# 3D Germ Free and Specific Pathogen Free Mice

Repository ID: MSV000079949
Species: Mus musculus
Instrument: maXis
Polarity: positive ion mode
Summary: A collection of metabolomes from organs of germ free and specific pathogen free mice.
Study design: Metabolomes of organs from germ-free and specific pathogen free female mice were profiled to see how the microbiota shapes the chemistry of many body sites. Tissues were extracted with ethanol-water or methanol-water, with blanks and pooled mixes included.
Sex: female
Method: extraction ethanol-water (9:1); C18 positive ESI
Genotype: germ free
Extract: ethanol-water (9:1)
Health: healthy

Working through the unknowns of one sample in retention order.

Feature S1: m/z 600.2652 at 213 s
127.8877	10%,
182.9623	10%,
211.0565	10%,
219.1003	12% "C13H15O3+",
239.1605	13%,
249.1133	100% "C14H17O4+",
250.1096	18%,
251.1231	10%,
393.2241	10%,
504.2116	11%
Call: Tentatively Lyoniresinol 9'-glucoside, COc1cc(C2c3c(cc(OC)c(O)c3OC)CC(CO)C2COC2OC(CO)C(O)C(O)C2O)cc(OC)c1O or a related isomer (C28H38O13, [M+NH4]+). A better scan would help confirm this.
Candidates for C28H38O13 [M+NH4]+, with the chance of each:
  Lyoniresinol 9'-glucoside, COc1cc(C2c3c(cc(OC)c(O)c3OC)CC(CO)C2COC2OC(CO)C(O)C(O)C2O)cc(OC)c1O (0.53)
  COc1cc(C2c3c(cc(OC)c(OC)c3O)CC(COC3OC(CO)C(O)C(O)C3O)C2CO)cc(O)c1OC (0.08)
  COc1cc(C2c3cc(OC)c(OC4OC(CO)C(O)C(O)C4O)c(OC)c3CC(CO)C2CO)cc(OC)c1O (0.07)
  Lyoniresinol 9-glucoside, COc1cc(C2c3c(cc(OC)c(O)c3OC)CC(COC3OC(CO)C(O)C(O)C3O)C2CO)cc(OC)c1O (0.05)
  COc1cc(C2c3cc(OC)c(OC)c(O)c3CC(CO)C2CO)cc(OC)c1OC1OC(CO)C(O)C(O)C1O (0.04)
  something else (0.23)

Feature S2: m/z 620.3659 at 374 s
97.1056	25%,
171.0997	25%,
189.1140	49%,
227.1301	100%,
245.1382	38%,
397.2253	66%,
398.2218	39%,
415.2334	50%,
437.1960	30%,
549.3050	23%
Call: Best ion formula, uncertain: C30H54NO12+. A better scan would help confirm this.

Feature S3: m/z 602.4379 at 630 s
177.1260	21% "C10H18NaO+",
207.1045	28% "C15H13N+•",
225.0806	25%,
263.1653	28% "C16H23O3+",
378.1906	39% "C18H29NNaO6+",
433.2573	21% "C23H38NaO6+",
488.3004	20% "C26H43NNaO6+",
490.3116	50% "C26H45NNaO6+",
600.4213	41%,
602.4364	100% "precursor"
Call: Best ion formula, uncertain: C34H61NNaO6+. A better scan would help confirm this.

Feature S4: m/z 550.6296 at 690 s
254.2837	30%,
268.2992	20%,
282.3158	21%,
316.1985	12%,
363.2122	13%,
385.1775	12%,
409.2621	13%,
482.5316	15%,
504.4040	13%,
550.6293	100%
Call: Best ion formula, uncertain: C38H80N+. A better scan would help confirm this. Much of the strong signal is not assigned to this ion.

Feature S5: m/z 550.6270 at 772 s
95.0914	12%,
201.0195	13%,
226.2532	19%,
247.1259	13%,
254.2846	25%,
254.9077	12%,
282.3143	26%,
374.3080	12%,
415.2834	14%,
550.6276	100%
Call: Best ion formula, uncertain: C38H80N+. Much of the strong signal is not assigned to this ion.
